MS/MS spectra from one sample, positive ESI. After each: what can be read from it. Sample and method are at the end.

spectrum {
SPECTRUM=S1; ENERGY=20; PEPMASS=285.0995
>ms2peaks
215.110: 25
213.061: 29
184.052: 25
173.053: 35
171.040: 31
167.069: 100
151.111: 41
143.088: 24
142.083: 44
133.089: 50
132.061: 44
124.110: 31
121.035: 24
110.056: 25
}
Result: The ion is C14H18KN2O2+. This ion alone may not settle the call. Much of the strong signal is not assigned to this ion. Observed at 0.3 min.

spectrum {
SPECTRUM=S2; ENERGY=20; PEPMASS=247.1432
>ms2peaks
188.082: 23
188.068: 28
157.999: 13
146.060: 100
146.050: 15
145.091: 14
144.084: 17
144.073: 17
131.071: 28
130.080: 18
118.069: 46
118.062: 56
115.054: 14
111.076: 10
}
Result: Best ion formula, uncertain: C14H19N2O2+. Much of the strong signal is not assigned to this ion. Observed at 0.3 min.

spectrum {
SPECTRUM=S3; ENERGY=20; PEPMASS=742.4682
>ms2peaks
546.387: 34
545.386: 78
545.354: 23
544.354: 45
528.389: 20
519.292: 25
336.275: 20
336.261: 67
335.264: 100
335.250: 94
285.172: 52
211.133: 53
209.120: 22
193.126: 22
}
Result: Unknown. Observed at 1.9 min.

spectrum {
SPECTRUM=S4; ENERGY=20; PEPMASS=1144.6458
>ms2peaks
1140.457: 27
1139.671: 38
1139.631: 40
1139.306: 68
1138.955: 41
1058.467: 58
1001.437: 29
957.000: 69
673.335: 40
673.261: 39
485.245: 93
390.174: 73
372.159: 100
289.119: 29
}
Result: Likely multiply charged ion. This ion alone may not settle the call. The spectrum may be mixed. Observed at 2.4 min.

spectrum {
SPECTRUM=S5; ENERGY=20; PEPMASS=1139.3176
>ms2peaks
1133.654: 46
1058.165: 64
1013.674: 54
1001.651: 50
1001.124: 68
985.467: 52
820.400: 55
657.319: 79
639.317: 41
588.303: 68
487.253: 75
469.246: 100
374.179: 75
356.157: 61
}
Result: Likely multiply charged ion. This ion alone may not settle the call. The spectrum may be mixed. Observed at 2.6 min.

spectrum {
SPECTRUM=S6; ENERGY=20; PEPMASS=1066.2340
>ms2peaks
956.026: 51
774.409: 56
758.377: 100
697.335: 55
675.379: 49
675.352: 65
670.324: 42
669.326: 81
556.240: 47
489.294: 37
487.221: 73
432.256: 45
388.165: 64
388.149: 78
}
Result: Likely multiply charged ion. This ion alone may not settle the call. The spectrum may be mixed. Observed at 2.9 min.

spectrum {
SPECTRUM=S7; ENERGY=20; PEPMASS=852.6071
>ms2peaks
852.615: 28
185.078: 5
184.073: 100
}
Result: Ion C48H87NO9P+, likely [M+H]+ of C48H86NO9P; structure open. A better scan would help confirm this. Observed at 3.3 min.
Fragment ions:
  184.073: C5H15NO4P+
  852.615: C48H87NO9P+ (precursor)

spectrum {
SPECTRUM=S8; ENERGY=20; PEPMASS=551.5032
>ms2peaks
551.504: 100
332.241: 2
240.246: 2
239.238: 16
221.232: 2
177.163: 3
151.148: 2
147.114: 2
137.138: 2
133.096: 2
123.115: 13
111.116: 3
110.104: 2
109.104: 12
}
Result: Best ion formula, uncertain: C35H67O4+. Observed at 4.0 min.

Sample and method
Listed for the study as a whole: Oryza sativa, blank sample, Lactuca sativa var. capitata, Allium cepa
Acquired on: Waters Xevo G2 Q-Tof
This injection: growth med: soil (promix and vermiculite); tissue: leaf, stem; organism: Basella alba
Dataset: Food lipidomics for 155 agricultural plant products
